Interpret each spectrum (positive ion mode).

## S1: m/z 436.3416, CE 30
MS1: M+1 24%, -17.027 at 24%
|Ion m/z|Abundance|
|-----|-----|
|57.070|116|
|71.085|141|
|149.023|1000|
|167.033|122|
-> Ion C26H46NO4+, likely [M+NH4]+ of C26H42O4; structure open. Likely class: Benzene and substituted derivatives. (p = 0.92). Observed at 26.9 min.
Ranked candidates for C26H42O4 [M+NH4]+: Dinonyl phthalate, CCCCCCCCCOC(=O)c1ccccc1C(=O)OCCCCCCCCC (0.11); Octyl decyl phthalate, CCCCCCCCCCOC(=O)c1ccccc1C(=O)OCCCCCCCC (0.05); 1-O-heptyl 2-O-undecyl benzene-1,2-dicarboxylate, CCCCCCCCCCCOC(=O)c1ccccc1C(=O)OCCCCCCC (0.04); bis(2-ethylheptyl) benzene-1,2-dicarboxylate, CCCCCC(CC)COC(=O)c1ccccc1C(=O)OCC(CC)CCCCC (0.03); none of these (0.77)

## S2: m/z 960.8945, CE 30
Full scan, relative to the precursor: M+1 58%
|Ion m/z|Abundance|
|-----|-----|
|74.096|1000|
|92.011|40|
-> Tentative composition C61H118NO6+. Likely class: Glycerolipids. (p = 0.81). Observed at 26.9 min.

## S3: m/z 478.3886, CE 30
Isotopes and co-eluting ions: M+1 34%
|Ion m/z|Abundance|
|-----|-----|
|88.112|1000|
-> Tentative composition C29H52NO4+. A better scan would help confirm this. (p = 0.79). Observed at 27.0 min.

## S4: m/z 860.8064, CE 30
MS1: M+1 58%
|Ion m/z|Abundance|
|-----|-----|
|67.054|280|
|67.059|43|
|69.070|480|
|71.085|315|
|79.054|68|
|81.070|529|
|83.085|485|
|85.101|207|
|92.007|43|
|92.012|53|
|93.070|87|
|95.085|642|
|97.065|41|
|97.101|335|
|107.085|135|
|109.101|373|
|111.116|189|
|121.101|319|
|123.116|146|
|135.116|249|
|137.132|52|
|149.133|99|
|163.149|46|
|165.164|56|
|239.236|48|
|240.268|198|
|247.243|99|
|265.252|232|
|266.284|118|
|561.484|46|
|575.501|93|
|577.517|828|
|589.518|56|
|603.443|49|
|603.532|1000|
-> Assigned ions: 603.532 C39H71O4+, 577.517 C37H69O4+, 95.085 C7H11+. Ion C55H106NO5+, likely [M+NH4]+ of C55H102O5; structure open. (p = 0.81). Observed at 27.1 min.

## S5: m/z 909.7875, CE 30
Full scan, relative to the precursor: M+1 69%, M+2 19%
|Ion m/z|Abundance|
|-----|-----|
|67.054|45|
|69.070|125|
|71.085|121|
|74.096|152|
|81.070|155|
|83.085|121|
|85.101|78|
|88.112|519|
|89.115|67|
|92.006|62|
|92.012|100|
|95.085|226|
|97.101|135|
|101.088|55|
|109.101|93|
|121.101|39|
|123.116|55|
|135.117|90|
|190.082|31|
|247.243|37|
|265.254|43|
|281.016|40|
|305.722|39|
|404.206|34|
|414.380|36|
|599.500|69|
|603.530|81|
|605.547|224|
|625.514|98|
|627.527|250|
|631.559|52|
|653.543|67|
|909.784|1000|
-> Composition C57H106NaO6+; not identified further. Likely class: Glycerolipids. Another ion of the same compound would help confirm this. (p = 0.96). Observed at 26.9 min.

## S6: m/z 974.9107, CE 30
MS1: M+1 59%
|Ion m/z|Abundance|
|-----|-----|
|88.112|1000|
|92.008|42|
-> Tentative composition C62H120NO6+. (p = 0.82). Observed at 26.9 min.

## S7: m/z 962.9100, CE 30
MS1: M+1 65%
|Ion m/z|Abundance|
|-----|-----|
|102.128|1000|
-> Tentative composition C61H120NO6+. (p = 0.85). Observed at 27.1 min.

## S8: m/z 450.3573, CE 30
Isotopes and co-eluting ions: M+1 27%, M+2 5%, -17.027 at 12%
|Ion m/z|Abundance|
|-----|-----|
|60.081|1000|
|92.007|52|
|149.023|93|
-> Composition C27H48NO4+; not identified further. A better scan would help confirm this. (p = 0.95). Observed at 26.9 min.

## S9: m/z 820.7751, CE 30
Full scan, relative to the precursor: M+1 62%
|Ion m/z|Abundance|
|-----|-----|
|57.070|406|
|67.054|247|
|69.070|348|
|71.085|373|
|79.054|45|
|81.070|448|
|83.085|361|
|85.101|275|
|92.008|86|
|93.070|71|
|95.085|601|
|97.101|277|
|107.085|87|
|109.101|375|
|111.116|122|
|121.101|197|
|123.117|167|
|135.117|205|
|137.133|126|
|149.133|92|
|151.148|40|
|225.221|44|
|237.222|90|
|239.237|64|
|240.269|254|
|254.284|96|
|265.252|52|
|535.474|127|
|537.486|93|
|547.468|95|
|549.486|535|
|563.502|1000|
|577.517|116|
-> Tentative composition C52H102NO5+. (p = 0.52). Observed at 26.9 min.

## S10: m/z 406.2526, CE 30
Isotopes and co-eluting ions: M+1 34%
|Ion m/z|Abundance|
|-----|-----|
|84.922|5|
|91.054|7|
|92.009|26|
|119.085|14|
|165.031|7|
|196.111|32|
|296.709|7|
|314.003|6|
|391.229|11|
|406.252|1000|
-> Fragments: 196.111 C14H14N+, 119.085 C9H11+, 91.054 C7H7+. [M+H]+ of C30H31N; best candidate, uncertain: diAMS, CC(C)(c1ccccc1)c1ccc(Nc2ccc(C(C)(C)c3ccccc3)cc2)cc1. Likely class: Benzene and substituted derivatives. (p = 0.67). Observed at 26.9 min.
Ranked candidates for C30H31N [M+H]+: diAMS, CC(C)(c1ccccc1)c1ccc(Nc2ccc(C(C)(C)c3ccccc3)cc2)cc1 (0.67); none of these (0.33)

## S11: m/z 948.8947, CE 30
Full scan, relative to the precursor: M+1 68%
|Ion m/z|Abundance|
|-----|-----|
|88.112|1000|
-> Tentative composition C60H118NO6+. (p = 0.89). Observed at 27.0 min.

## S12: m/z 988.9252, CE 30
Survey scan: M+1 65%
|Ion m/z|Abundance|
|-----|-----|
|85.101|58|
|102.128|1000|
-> Tentative composition C63H122NO6+. Likely class: Glycerolipids. (p = 0.84). Observed at 26.9 min.

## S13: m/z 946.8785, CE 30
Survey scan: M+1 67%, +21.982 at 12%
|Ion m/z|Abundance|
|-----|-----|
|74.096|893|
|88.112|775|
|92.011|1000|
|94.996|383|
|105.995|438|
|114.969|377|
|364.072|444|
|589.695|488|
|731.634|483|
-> Tentative composition C60H116NO6+. (p = 0.67). Observed at 26.9 min.

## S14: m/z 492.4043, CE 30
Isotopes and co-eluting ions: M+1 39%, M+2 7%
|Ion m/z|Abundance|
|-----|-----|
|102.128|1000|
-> Tentative composition C30H54NO4+. (p = 0.81). Observed at 27.0 min.

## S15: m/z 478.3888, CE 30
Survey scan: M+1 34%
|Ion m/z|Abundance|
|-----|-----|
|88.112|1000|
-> Tentative composition C29H52NO4+. A better scan would help confirm this. (p = 0.79). Observed at 27.1 min.

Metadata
Organism or sample type: Mus musculus
Acquired on: Thermo Q Exactive Orbitrap
Material: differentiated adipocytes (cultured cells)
Dose: 100 uM
Strain: 3T3-L1
Treatment: odd-chain fatty acid mix (FA 15:0, FA 17:0)
Time: 96 h
Genotype: wild type
Project: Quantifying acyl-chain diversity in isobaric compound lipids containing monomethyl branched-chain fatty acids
